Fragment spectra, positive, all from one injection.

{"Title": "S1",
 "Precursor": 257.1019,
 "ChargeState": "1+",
 "data": [[89.060,1.00,"C4H9O2+ loss of C8H8O4"],[169.050,0.64,"C8H9O4+ loss of C4H8O2"],[153.055,0.62,"C8H9O3+ loss of C4H8O3"],[239.149,0.61],[133.086,0.58],[257.100,0.30,"precursor"],[167.070,0.28,"C9H11O3+ loss of C3H6O3"],[185.104,0.16],[170.057,0.15,"C8H10O4+•"],[240.153,0.10],[125.060,0.09,"C7H9O2+ loss of C5H8O4"],[140.068,0.08],[177.112,0.08],[207.066,0.07,"C11H11O4+ loss of CH6O2"],[73.029,0.07,"C3H5O2+ loss of C9H12O4"],[213.098,0.07],[154.058,0.06],[90.063,0.06]]}
Interpretation: C12H17O6+; most likely C12H16O6 as [M+H]+. No structure assigned. A better scan would help confirm this. (p = 0.73). Observed at 0.5 min.

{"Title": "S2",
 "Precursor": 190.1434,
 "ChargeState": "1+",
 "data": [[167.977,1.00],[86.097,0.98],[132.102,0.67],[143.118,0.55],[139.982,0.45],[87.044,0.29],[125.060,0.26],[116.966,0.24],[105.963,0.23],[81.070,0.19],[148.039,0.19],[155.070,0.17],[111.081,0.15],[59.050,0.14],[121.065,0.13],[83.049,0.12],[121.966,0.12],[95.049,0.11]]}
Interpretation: Tentative composition C9H20NO3+. Observed at 0.7 min.

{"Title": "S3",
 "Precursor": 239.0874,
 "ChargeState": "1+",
 "data": [[89.060,1.00,"C4H9O2+ loss of C6H7NaO3"],[195.123,0.53],[133.086,0.43],[239.089,0.10,"precursor"],[179.068,0.09,"C8H12NaO3+ loss of C2H4O2"],[163.075,0.07,"C10H11O2+ loss of H5NaO3"],[105.034,0.07,"C7H5O+ loss of C3H11NaO4"],[177.112,0.06],[151.097,0.05,"C6H15O4+ loss of C4HNaO"],[107.070,0.04,"C4H11O3+ loss of C6H5NaO2"],[59.050,0.03],[90.063,0.03]]}
Interpretation: Tentative composition C10H16NaO5+. A better scan would help confirm this. (p = 0.68). Observed at 0.7 min.

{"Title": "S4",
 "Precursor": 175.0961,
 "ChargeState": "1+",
 "data": [[87.044,1.00,"C4H7O2+ loss of C4H8O2"],[97.065,0.35,"C6H9O+ loss of C2H6O3"],[139.075,0.32,"C8H11O2+ loss of 2 H2O"],[115.075,0.30,"C6H11O2+ loss of C2H4O2"],[125.003,0.26],[111.081,0.23,"C7H11O+ loss of CH2O2 + H2O"],[128.107,0.20],[157.086,0.11,"C8H13O3+ loss of H2O"],[106.992,0.10],[59.050,0.10,"C3H7O+ loss of C5H8O3"],[101.060,0.09,"C5H9O2+ loss of C3H6O2"],[69.070,0.09,"C5H9+ loss of C3H6O4"],[129.055,0.08,"C6H9O3+ loss of C2H6O"],[158.003,0.08],[129.091,0.08,"C7H13O2+ loss of CH2O2"],[83.086,0.07,"C6H11+ loss of C2H4O4"],[69.034,0.06,"C4H5O+ loss of C4H10O3"],[114.091,0.05]]}
Interpretation: C8H15O4+; most likely C8H14O4 as [M+H]+. No structure assigned. (p = 0.81). Observed at 0.5 min.

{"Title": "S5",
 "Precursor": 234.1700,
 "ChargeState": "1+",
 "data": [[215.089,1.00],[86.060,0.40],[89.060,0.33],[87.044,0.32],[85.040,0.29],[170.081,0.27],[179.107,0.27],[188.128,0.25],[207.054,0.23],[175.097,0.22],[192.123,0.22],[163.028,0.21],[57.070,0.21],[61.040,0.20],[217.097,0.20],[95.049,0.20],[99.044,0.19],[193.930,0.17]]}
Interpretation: Tentative composition C11H24NO4+. A better scan would help confirm this. Observed at 0.5 min.

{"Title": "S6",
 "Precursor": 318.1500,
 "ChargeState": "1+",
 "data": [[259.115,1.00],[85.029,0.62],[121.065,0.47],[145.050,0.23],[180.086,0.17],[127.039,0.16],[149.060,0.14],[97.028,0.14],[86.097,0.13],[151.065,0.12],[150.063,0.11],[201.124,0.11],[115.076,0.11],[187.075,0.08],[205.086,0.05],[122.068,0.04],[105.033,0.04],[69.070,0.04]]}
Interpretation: Fragments with one fitting formula: 86.097 C5H12N+, 85.029 C4H5O2+. No formula scored well. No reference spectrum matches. Observed at 0.7 min.

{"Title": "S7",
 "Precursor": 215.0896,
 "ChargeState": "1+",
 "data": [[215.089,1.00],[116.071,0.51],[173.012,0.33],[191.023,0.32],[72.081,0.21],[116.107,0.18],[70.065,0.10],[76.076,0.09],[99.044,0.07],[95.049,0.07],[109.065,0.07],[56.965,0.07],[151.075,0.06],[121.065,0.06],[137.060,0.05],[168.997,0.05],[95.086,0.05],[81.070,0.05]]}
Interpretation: Fragments with one fitting formula: 95.086 C7H11+, 76.076 C3H10NO+, 72.081 C4H10N+, 70.065 C4H8N+. Often a marker: 70.065 (proline immonium); isomers are possible. No formula scored well. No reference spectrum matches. Observed at 0.5 min.

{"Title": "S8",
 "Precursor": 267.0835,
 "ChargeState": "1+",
 "data": [[89.060,1.00,"C4H9O2+ loss of C7H7NaO4"],[73.029,0.98,"C3H5O2+ loss of C8H11NaO4"],[267.082,0.76,"precursor"],[133.086,0.56],[136.062,0.29],[121.065,0.26,"C8H9O+ loss of C3H7NaO5"],[239.149,0.14],[99.044,0.13,"C5H7O2+ loss of C6H9NaO4"],[177.055,0.12,"C10H9O3+ loss of CH7NaO3"],[113.964,0.12],[87.044,0.12,"C4H7O2+ loss of C7H9NaO4"],[207.074,0.12],[85.029,0.09,"C4H5O2+ loss of C7H11NaO4"],[195.122,0.05],[152.056,0.04],[103.039,0.04,"C4H7O3+ loss of C7H9NaO3"],[81.070,0.04,"C6H9+ loss of C5H7NaO6"],[208.095,0.04]]}
Interpretation: Tentative composition C11H16NaO6+. A better scan would help confirm this. (p = 0.74). Observed at 0.5 min.

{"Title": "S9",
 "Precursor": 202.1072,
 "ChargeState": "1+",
 "data": [[99.044,1.00,"C5H7O2+ (piece *C(=O)CCC(C)=O)"],[86.060,0.72,"C4H8NO+ loss of C5H8O3"],[155.070,0.31,"C8H11O3+ loss of CH5NO"],[104.071,0.26,"C4H10NO2+ (piece *NCCCC(=O)O)"],[156.138,0.26],[137.060,0.15,"C8H9O2+ loss of CH7NO2"],[71.050,0.11,"C4H7O+ (piece *CCC(C)=O)"],[88.039,0.09,"C3H6NO2+ loss of C6H10O2"],[87.044,0.09,"C4H7O2+ (piece *CCCC(=O)O)"],[125.060,0.09,"C7H9O2+ loss of C2H7NO2"],[95.049,0.09,"C6H7O+ loss of C3H9NO3"],[184.097,0.08,"C9H14NO3+ loss of H2O"],[141.055,0.07,"C7H9O3+ loss of C2H7NO"],[109.065,0.06,"C7H9O+ loss of C2H7NO3"],[139.075,0.06,"C8H11O2+ loss of CH5NO2"],[166.086,0.06,"C9H12NO2+ loss of 2 H2O"],[81.070,0.06,"C6H9+ loss of C3H7NO4"],[202.107,0.06,"precursor"]]}
Interpretation: [M+H]+ of C9H15NO4, probably 4-(4-oxopentanoylamino)butanoic acid, CC(=O)CCC(=O)NCCCC(=O)O. (p = 0.70). Observed at 0.6 min.
Chance of each structure for C9H15NO4 [M+H]+: 4-(4-oxopentanoylamino)butanoic acid, CC(=O)CCC(=O)NCCCC(=O)O: 0.70; other: 0.30

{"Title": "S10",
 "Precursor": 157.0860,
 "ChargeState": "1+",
 "data": [[125.003,1.00],[106.992,0.51],[97.065,0.50,"C6H9O+ loss of C2H4O2"],[111.081,0.43,"C7H11O+ loss of CH2O2"],[99.044,0.39,"C5H7O2+ loss of C3H6O"],[97.008,0.31],[139.075,0.31,"C8H11O2+ loss of H2O"],[69.070,0.25,"C5H9+ loss of C3H4O3"],[111.044,0.23,"C6H7O2+ loss of C2H6O"],[98.060,0.16],[97.028,0.15,"C5H5O2+ loss of C3H8O"],[115.075,0.15,"C6H11O2+ loss of C2H2O"],[71.050,0.15,"C4H7O+ loss of C4H6O2"],[140.070,0.13],[157.085,0.13,"precursor"],[126.044,0.12],[83.049,0.11,"C5H7O+ loss of C3H6O2"],[111.968,0.10]]}
Interpretation: C8H13O3+; most likely C8H12O3 as [M+H]+. No structure assigned. (p = 0.75). Observed at 0.6 min.
Chance of each structure for C8H12O3 [M+H]+: 6-(2-oxopropyl)oxan-2-one, CC(=O)CC1CCCC(=O)O1: 0.07; 5-butanoyloxolan-2-one, CCCC(=O)C1CCC(=O)O1: 0.05; 3-(3-oxobutyl)oxolan-2-one, CC(=O)CCC1CCOC1=O: 0.03; other: 0.85

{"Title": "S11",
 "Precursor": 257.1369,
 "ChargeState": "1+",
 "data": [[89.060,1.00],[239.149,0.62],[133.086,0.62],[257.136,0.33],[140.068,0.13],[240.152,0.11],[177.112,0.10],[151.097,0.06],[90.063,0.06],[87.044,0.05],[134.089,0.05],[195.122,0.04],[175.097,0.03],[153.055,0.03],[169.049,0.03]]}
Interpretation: Fragments with one fitting formula: 89.060 C4H9O2+, 87.044 C4H7O2+. Often a marker: 89.060 (polyethylene glycol unit); isomers are possible. No formula scored well. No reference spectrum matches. Observed at 0.6 min.

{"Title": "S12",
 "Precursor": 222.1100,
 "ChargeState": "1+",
 "data": [[73.029,1.00,"C3H5O2+ loss of C9H11NO"],[222.113,0.73,"precursor"],[89.060,0.67],[178.123,0.25,"C11H16NO+ loss of CO2"],[125.096,0.24,"C8H13O+ loss of C4H3NO2"],[119.049,0.24,"C8H7O+ loss of C4H9NO2"],[58.066,0.22,"C3H8N+ loss of C9H8O3"],[133.086,0.21],[131.070,0.16,"C6H11O3+ loss of C6H5N"],[195.123,0.14],[107.086,0.13,"C8H11+ loss of C4H5NO3"],[163.039,0.12,"C9H7O3+ loss of C3H9N"],[91.054,0.09,"C7H7+ loss of C5H9NO3"],[149.023,0.09,"C8H5O3+ loss of C4H11N"],[87.044,0.08,"C4H7O2+ loss of C8H9NO"],[135.044,0.08,"C8H7O2+ loss of C4H9NO"],[75.044,0.07,"C3H7O2+ loss of C9H9NO"],[57.034,0.07,"C3H5O+ loss of C9H11NO2"]]}
Interpretation: C12H16NO3+; most likely C12H15NO3 as [M+H]+. No structure assigned. (p = 0.83). Observed at 0.5 min.

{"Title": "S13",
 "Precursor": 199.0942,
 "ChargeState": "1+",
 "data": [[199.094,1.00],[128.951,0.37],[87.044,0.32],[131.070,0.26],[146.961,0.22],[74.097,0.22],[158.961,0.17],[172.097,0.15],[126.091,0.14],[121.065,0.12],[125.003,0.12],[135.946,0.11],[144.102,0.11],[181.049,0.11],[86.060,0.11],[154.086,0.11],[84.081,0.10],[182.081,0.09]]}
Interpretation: Fragments with one fitting formula: 87.044 C4H7O2+. No formula scored well. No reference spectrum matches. Observed at 0.5 min.

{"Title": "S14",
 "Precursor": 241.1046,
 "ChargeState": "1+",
 "data": [[241.104,1.00,"precursor"],[89.060,0.51,"C4H9O2+ loss of C6H9NaO3"],[195.123,0.37],[133.086,0.20],[90.063,0.16],[73.029,0.11,"C3H5O2+ loss of C7H13NaO3"],[134.089,0.11],[196.126,0.07],[97.065,0.07,"C6H9O+ loss of C4H9NaO4"],[121.065,0.04,"C8H9O+ loss of C2H9NaO4"],[164.079,0.04],[105.034,0.04,"C7H5O+ loss of C3H13NaO4"],[210.124,0.04],[107.070,0.04,"C4H11O3+ loss of C6H7NaO2"],[151.097,0.04,"C6H15O4+ loss of C4H3NaO"],[177.112,0.03,"C8H17O4+ loss of C2HNaO"],[223.095,0.03,"C10H16NaO4+ loss of H2O"],[91.064,0.03]]}
Interpretation: Tentative composition C10H18NaO5+. This ion alone may not settle the call. (p = 0.63). Observed at 0.6 min.

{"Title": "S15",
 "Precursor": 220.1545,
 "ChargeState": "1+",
 "data": [[87.044,1.00,"C4H7O2+ loss of C6H15NO2"],[173.012,0.25],[185.081,0.18],[167.070,0.17],[191.022,0.17],[85.029,0.11,"C4H5O2+ loss of C6H17NO2"],[121.065,0.09,"C8H9O+ loss of C2H13NO3"],[86.060,0.09],[89.060,0.09,"C4H9O2+ loss of C6H13NO2"],[99.044,0.09,"C5H7O2+ loss of C5H15NO2"],[125.060,0.08,"C7H9O2+ loss of C3H13NO2"],[120.057,0.08],[175.028,0.07],[88.048,0.06],[59.050,0.05,"C3H7O+ loss of C7H15NO3"],[90.977,0.05],[95.049,0.05,"C6H7O+ loss of C4H15NO3"],[139.075,0.05,"C8H11O2+ loss of C2H11NO2"]]}
Interpretation: C10H22NO4+; most likely C10H18O4 as [M+NH4]+. No structure assigned. (p = 0.73). Observed at 0.5 min.

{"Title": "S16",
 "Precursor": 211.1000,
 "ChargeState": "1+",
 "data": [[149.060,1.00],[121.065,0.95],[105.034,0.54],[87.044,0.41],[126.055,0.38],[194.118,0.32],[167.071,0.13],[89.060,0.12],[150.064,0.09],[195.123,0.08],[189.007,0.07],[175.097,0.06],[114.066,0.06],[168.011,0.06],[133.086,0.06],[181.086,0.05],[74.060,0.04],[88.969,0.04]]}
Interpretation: Fragments with one fitting formula: 89.060 C4H9O2+. No formula scored well. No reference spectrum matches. Observed at 0.5 min.

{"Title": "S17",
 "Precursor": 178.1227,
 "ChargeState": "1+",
 "data": [[178.123,1.00,"precursor"],[119.049,0.40,"C8H7O+ loss of C3H9N"],[73.029,0.20],[58.066,0.18,"C3H8N+ loss of C8H8O"],[149.012,0.17],[91.054,0.10,"C7H7+ loss of C4H9NO"],[128.951,0.07],[89.060,0.06],[146.961,0.05],[131.002,0.04],[167.023,0.04],[120.053,0.04],[56.965,0.03],[135.946,0.03],[105.034,0.03,"C7H5O+ loss of C4H11N"],[153.956,0.02],[88.968,0.02],[55.935,0.02]]}
Interpretation: C11H16NO+; most likely C11H16NO as [M]+. No structure assigned. (p = 0.82). Observed at 0.6 min.
Chance of each structure for C11H16NO [M]+: trimethyl(phenacyl)azanium, C[N+](C)(C)CC(=O)c1ccccc1: 0.51; other: 0.49

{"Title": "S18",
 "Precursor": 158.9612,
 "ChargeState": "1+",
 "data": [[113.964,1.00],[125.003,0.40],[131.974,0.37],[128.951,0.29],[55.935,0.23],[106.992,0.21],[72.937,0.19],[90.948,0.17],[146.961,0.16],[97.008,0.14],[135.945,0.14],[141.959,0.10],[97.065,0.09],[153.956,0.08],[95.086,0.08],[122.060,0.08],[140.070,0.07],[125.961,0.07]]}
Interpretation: Reads as inorganic or metal-containing ion. (p = 0.80). Observed at 0.5 min.

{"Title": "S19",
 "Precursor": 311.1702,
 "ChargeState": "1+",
 "data": [[89.060,1.00,"C4H9O2+"],[73.029,0.84,"C3H5O2+"],[133.086,0.48],[239.149,0.10,"C10H23O6+ loss of C3H4O2"],[177.112,0.08,"C8H17O4+ loss of C5H10O4"],[283.176,0.04],[121.065,0.04],[74.097,0.04],[173.012,0.04],[87.044,0.03],[97.028,0.03],[99.044,0.03]]}
Interpretation: [M+H]+ of C13H26O8; a weak lead is O=COCCOCCOCCOCCOCCOCCO or something close to it. Likely class: Carboxylic acids and derivatives. (p = 0.52). Observed at 0.5 min.
Chance of each structure for C13H26O8 [M+H]+: O=COCCOCCOCCOCCOCCOCCO: 0.41; O=C(O)CCOCCOCCOCCOCCOCCO: 0.03; other: 0.56

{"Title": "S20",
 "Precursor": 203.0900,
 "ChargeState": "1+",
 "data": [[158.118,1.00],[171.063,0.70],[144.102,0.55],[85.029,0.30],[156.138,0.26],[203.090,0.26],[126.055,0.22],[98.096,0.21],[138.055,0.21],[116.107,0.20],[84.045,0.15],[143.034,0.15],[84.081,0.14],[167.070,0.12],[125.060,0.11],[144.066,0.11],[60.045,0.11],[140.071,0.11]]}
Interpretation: Neutral losses: CH4O to 171.063, 2 H2O to 167.070. Fragments with one fitting formula: 144.066 C6H10NO3+, 98.096 C6H12N+, 85.029 C4H5O2+, 84.081 C5H10N+, 84.045 C4H6NO+, 60.045 C2H6NO+. Often a marker: 84.045 (glutamate or glutamine fragment); isomers are possible. No formula scored well. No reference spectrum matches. Observed at 0.5 min.

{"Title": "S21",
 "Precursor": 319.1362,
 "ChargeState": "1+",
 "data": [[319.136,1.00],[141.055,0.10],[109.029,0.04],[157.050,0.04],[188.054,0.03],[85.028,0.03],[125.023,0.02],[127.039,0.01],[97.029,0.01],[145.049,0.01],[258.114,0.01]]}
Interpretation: Fragments with one fitting formula: 85.028 C4H5O2+. Formula candidates: C12H24NaO8+ (83% of fragment height). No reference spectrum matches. Observed at 0.5 min.

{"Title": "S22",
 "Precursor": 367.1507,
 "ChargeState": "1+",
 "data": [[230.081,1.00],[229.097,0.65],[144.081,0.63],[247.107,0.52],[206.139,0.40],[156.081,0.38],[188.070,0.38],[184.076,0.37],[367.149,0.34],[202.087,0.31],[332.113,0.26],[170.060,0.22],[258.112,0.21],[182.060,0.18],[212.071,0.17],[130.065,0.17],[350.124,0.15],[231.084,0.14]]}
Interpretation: Neutral losses: NH3 to 350.124, H2O + NH3 to 332.113. Formula candidates: C17H23N2O7+ (93% of fragment height). Top candidate: [M+H]+ of C17H22N2O7. If C17H23N2O7+: main product ions: 350.124 C17H20NO7+, 332.113 C17H18NO6+, 258.112 C15H16NO3+, 247.107 C13H15N2O3+, 230.081 C13H12NO3+, 229.097 C13H13N2O2+, 202.087 C12H12NO2+, 188.070 C11H10NO2+, 184.076 C12H10NO+, 182.060 C12H8NO+, 170.060 C11H8NO+, 156.081 C11H10N+, 144.081 C10H10N+, 130.065 C9H8N+. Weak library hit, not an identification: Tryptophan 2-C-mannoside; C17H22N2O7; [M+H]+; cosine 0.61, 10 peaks. Observed at 0.5 min.

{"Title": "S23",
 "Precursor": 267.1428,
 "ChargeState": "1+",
 "data": [[89.060,1.00,"C4H9O2+ loss of C7H14O5"],[73.029,0.81,"C3H5O2+ loss of C8H18O5"],[74.097,0.49],[133.086,0.43],[222.113,0.19],[98.060,0.13],[239.150,0.13,"C10H23O6+ loss of CO"],[120.045,0.12],[120.081,0.08],[87.044,0.08,"C4H7O2+ loss of C7H16O5"],[162.092,0.07],[121.065,0.07,"C8H9O+ loss of C3H14O6"],[177.111,0.06,"C8H17O4+ loss of C3H6O3"],[134.089,0.04],[245.032,0.04],[144.081,0.03],[136.061,0.03]]}
Interpretation: Tentative composition C11H23O7+. A better scan would help confirm this. (p = 0.66). Observed at 0.6 min.
Chance of each structure for C11H22O7 [M+H]+: O=COCCOCCOCCOCCOCCO (in silico): 0.14; other: 0.86

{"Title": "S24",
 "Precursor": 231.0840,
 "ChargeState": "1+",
 "data": [[231.084,1.00,"precursor"],[85.029,0.39,"C4H5O2+ loss of C4H11NaO4"],[173.081,0.09,"C8H13O4+ loss of H3NaO2"],[60.081,0.04],[101.023,0.02,"C4H5O3+ loss of C4H11NaO3"],[157.050,0.02,"C7H9O4+ loss of CH7NaO2"],[153.055,0.02,"C8H9O3+ loss of H7NaO3"],[171.064,0.02,"C6H12NaO4+ loss of C2H4O2"],[208.955,0.02],[111.044,0.02,"C6H7O2+ loss of C2H9NaO4"],[197.081,0.02],[125.060,0.02],[215.091,0.01]]}
Interpretation: C8H16NaO6+; most likely C8H16O6 as [M+Na]+. No structure assigned. A better scan would help confirm this. (p = 0.86). Observed at 0.6 min.

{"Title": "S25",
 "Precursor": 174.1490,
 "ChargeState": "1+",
 "data": [[87.044,1.00,"C4H7O2+ loss of C5H13N"],[174.149,0.85,"precursor"],[74.060,0.43,"C3H8NO+ loss of C6H12O"],[150.014,0.18],[122.019,0.09],[157.050,0.08],[59.050,0.07,"C3H7O+ loss of C6H13NO"],[99.044,0.06],[71.049,0.06,"C4H7O+ loss of C5H13NO"],[97.065,0.06,"C6H9O+ loss of C3H11NO"],[118.086,0.05,"C5H12NO2+ loss of C4H8"],[61.040,0.05],[127.075,0.05],[115.075,0.05,"C6H11O2+ loss of C3H9N"],[123.117,0.05],[155.070,0.05],[85.029,0.04,"C4H5O2+ loss of C5H15N"],[111.081,0.04,"C7H11O+ loss of C2H9NO"]]}
Interpretation: [M+H]+ of C9H19NO2; best candidate, uncertain: CC1(C)CC(O)CC(C)(C)N1O. (p = 0.53). Observed at 0.7 min.
Chance of each structure for C9H19NO2 [M+H]+: CC1(C)CC(O)CC(C)(C)N1O: 0.53; 3,3,7,7-tetramethyloxazepan-5-ol, CC1(C)CC(O)CC(C)(C)ON1: 0.03; other: 0.44

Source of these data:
Organism: Homo sapiens
MS platform: Q Exactive
Study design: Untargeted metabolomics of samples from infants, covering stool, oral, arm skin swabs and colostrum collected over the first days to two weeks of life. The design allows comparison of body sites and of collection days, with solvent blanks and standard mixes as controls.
Sample: method: C18 reverse phase, positive ESI, Q Exactive; time: day 6; material: feces; extract: ethanol-water (9:1)
